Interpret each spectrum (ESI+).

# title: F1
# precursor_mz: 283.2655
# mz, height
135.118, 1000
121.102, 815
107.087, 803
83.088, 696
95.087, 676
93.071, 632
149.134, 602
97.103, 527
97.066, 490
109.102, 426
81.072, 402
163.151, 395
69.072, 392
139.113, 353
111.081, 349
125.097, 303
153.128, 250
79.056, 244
The ion is C18H35O2+. A better scan would help confirm this. Estimated probability 0.91. Eluted at 7.2 min.
Annotated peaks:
  81.072 = C6H9+
  83.088 = C6H11+
  93.071 = C7H9+ (C11H26O2 lost)
  95.087 = C7H11+ (C11H24O2 lost)
  97.066 = C6H9O+ (C12H26O lost)
  97.103 = C7H13+ (C11H22O2 lost)
  107.087 = C8H11+ (C10H24O2 lost)
  109.102 = C8H13+ (C10H22O2 lost)
  111.081 = C7H11O+ (C11H24O lost)
  121.102 = C9H13+ (C9H22O2 lost)
  125.097 = C8H13O+ (C10H22O lost)
  135.118 = C10H15+ (C8H20O2 lost)
  139.113 = C9H15O+ (C9H20O lost)
  149.134 = C11H17+ (C7H18O2 lost)
  153.128 = C10H17O+ (C8H18O lost)

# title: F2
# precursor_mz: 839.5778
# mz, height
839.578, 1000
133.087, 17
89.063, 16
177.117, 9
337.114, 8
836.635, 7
Best ion formula, uncertain: C41H84NaO15+. A better scan would help confirm this. Eluted at 7.4 min.

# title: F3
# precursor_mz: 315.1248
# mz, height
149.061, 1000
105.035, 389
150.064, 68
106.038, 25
[M+H]+ of C18H18O5; probably Diethylene glycol dibenzoate, O=C(OCCOCCOC(=O)c1ccccc1)c1ccccc1 or a near isomer. Estimated probability 0.89. Eluted at 7.7 min.
Annotated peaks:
  105.035 = C7H5O+
  149.061 = C9H9O2+ (C9H10O3 lost)
Structure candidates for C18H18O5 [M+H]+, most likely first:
  Diethylene glycol dibenzoate, O=C(OCCOCCOC(=O)c1ccccc1)c1ccccc1: 45%
  none of these: 55%

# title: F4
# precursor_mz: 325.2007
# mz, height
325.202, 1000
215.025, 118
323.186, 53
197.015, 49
The ion is C16H30NaO5+. This ion alone may not settle the call. Eluted at 7.4 min.

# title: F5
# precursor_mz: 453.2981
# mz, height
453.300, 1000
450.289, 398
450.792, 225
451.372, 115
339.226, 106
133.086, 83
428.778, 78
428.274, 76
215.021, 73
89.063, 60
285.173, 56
Best ion formula, uncertain: C27H42NaO4+. This ion alone may not settle the call. Eluted at 7.3 min.

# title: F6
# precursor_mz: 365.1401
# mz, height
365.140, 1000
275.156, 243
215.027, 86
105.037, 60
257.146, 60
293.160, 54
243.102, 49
Best ion formula, uncertain: C20H22NaO5+. A better scan would help confirm this. Eluted at 7.0 min.

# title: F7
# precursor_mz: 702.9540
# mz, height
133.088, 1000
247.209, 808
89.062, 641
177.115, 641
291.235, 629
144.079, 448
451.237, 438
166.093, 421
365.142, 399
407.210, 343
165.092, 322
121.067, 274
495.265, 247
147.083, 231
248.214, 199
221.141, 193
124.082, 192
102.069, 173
Fragments with one fitting formula: 89.062 C4H9O2+. Possible markers: 89.062 (polyethylene glycol unit). No confident formula. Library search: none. Eluted at 7.0 min.

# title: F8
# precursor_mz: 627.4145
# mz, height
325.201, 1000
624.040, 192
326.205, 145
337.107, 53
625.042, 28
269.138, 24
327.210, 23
Best ion formula, uncertain: C32H60NaO10+. A better scan would help confirm this. Estimated probability 0.77. Eluted at 7.5 min.

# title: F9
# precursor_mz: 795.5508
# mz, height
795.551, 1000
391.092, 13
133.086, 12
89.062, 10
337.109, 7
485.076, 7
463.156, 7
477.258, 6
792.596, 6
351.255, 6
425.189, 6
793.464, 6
Best ion formula, uncertain: C39H80NaO14+. This ion alone may not settle the call. Eluted at 7.3 min.

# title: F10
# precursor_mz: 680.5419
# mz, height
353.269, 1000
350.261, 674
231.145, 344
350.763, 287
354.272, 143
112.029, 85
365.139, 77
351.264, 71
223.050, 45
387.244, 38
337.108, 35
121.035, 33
Tentative formulas, best first: C35H74N3O9+ (78% of fragment height). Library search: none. Eluted at 7.9 min.

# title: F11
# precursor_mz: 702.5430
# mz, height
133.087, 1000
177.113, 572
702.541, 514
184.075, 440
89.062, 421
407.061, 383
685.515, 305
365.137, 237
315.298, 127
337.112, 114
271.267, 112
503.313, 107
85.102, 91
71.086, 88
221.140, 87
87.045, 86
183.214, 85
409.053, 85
Precursor loses NH3 to 685.515. Fragments with one fitting formula: 87.045 C4H7O2+, 85.102 C6H13+, 71.086 C5H11+. No confident formula. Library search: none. Eluted at 7.3 min.

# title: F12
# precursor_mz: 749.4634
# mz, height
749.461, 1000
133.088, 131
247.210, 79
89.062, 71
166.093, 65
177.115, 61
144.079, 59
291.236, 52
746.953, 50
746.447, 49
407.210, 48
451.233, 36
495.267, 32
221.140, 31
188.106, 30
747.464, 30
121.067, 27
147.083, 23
No confident formula. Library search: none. Eluted at 7.0 min.

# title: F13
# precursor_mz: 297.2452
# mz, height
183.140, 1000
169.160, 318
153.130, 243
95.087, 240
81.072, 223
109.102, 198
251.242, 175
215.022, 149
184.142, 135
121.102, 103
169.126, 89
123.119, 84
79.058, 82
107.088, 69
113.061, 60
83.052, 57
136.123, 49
Best ion formula, uncertain: C18H33O3+. Estimated probability 0.90. Eluted at 7.1 min.
Annotated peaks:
  81.072 = C6H9+
  95.087 = C7H11+
  109.102 = C8H13+ (C10H20O3 lost)
  113.061 = C6H9O2+ (C12H24O lost)
  121.102 = C9H13+ (C9H20O3 lost)
  169.160 = C11H21O+ (C7H12O2 lost)
  183.140 = C11H19O2+ (C7H14O lost)

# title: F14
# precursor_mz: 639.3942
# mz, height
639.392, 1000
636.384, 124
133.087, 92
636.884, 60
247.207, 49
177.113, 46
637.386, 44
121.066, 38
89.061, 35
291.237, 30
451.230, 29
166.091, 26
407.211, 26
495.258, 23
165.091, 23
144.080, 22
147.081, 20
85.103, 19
Fragments with one fitting formula: 89.061 C4H9O2+, 85.103 C6H13+. Possible markers: 89.061 (polyethylene glycol unit). No confident formula. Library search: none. Eluted at 7.0 min.

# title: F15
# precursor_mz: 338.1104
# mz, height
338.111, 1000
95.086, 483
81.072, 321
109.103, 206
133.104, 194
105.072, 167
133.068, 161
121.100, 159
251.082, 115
Fragments with one fitting formula: 109.103 C8H13+, 95.086 C7H11+, 81.072 C6H9+. Tentative formulas, best first: C13H24NO5S2+ (100% of fragment height). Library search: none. Eluted at 7.6 min.

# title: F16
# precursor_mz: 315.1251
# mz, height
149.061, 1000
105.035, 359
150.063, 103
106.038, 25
[M+H]+ of C18H18O5; probably Diethylene glycol dibenzoate, O=C(OCCOCCOC(=O)c1ccccc1)c1ccccc1 or a near isomer. Estimated probability 0.89. Eluted at 7.3 min.
Annotated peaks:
  105.035 = C7H5O+
  149.061 = C9H9O2+ (C9H10O3 lost)
Structure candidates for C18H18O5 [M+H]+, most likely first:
  Diethylene glycol dibenzoate, O=C(OCCOCCOC(=O)c1ccccc1)c1ccccc1: 45%
  none of these: 55%

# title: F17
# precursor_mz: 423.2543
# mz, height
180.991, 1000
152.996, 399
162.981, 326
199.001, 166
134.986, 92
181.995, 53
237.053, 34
Tentatively dibutyl 2-dibutoxyphosphorylbutanedioate, CCCCOC(=O)CC(C(=O)OCCCC)P(=O)(OCCCC)OCCCC (C20H39O7P, [M+H]+). A better scan would help confirm this. Estimated probability 0.57. Eluted at 7.5 min.
Annotated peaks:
  134.986 = C3H4O4P+
  152.996 = C3H6O5P+
  162.981 = C4H4O5P+
  180.991 = C4H6O6P+
Structure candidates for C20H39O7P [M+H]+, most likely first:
  dibutyl 2-dibutoxyphosphorylbutanedioate, CCCCOC(=O)CC(C(=O)OCCCC)P(=O)(OCCCC)OCCCC: 57%
  none of these: 43%

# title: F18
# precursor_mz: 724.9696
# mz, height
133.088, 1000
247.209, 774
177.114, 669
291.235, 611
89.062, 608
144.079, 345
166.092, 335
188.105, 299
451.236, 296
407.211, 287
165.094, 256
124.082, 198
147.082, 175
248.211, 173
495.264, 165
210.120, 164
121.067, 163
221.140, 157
Fragments with one fitting formula: 89.062 C4H9O2+. Possible markers: 89.062 (polyethylene glycol unit). No confident formula. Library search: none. Eluted at 7.0 min.

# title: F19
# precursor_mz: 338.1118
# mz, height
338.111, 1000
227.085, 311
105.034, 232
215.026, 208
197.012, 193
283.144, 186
Best ion formula, uncertain: C18H18NaO5+. What was isolated is the M+1 isotope of that ion. Eluted at 7.0 min.

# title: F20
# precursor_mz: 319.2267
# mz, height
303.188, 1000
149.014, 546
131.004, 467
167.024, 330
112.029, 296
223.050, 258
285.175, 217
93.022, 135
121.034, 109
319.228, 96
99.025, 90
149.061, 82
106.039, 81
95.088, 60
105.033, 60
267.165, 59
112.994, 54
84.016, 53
Best ion formula, uncertain: C20H31O3+. A better scan would help confirm this. Much of the strong signal is not assigned to this ion. Eluted at 7.1 min.

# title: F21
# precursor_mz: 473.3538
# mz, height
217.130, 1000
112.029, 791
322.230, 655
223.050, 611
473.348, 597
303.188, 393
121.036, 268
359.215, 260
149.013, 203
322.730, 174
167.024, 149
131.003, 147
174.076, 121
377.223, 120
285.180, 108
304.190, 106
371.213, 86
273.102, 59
Best ion formula, uncertain: C26H49O7+. A better scan would help confirm this. Much of the strong signal is not assigned to this ion. Eluted at 7.1 min.

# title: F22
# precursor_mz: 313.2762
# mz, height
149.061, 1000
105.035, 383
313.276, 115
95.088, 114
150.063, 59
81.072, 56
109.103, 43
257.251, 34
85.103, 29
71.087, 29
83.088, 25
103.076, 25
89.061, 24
Best ion formula, uncertain: C19H37O3+. A better scan would help confirm this. Eluted at 7.9 min.

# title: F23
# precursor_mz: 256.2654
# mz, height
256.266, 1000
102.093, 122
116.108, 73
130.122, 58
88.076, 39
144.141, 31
[M+H]+ of C16H33NO; a weak lead is Palmitamide, CCCCCCCCCCCCCCCC(N)=O or something close to it. Class: Fatty Acyls. Estimated probability 0.66. Eluted at 7.8 min.
Annotated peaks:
  88.076 = C4H10NO+ (C12H24 lost)
  102.093 = C5H12NO+ (C11H22 lost)
  116.108 = C6H14NO+ (C10H20 lost)
  130.122 = C7H16NO+ (C9H18 lost)
  256.266 = precursor
Structure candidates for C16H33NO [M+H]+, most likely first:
  Palmitamide, CCCCCCCCCCCCCCCC(N)=O: 49%
  N-methylpentadecanamide, CCCCCCCCCCCCCCC(=O)NC: 5%
  none of these: 46%

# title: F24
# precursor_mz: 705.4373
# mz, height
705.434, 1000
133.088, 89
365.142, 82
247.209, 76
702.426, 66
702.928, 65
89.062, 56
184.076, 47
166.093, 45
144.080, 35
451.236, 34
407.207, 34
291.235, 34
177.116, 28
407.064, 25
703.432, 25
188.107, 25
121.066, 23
Fragments with one fitting formula: 89.062 C4H9O2+. Possible markers: 89.062 (polyethylene glycol unit). No confident formula. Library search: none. Eluted at 7.0 min.

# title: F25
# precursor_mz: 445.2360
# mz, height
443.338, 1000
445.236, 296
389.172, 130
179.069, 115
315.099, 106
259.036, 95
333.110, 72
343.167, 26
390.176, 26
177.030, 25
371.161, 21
Best ion formula, uncertain: C20H39NaO7P+. A better scan would help confirm this. Much of the strong signal is not assigned to this ion. Eluted at 7.5 min.

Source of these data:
Source: Homo sapiens
Acquired on: maXis
Preparation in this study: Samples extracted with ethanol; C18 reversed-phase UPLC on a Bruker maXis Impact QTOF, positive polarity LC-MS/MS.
Material: feces
Clinical group: healthy late preterm infant
Method: C18 RP-UPLC maXis Impact positive mode
MassIVE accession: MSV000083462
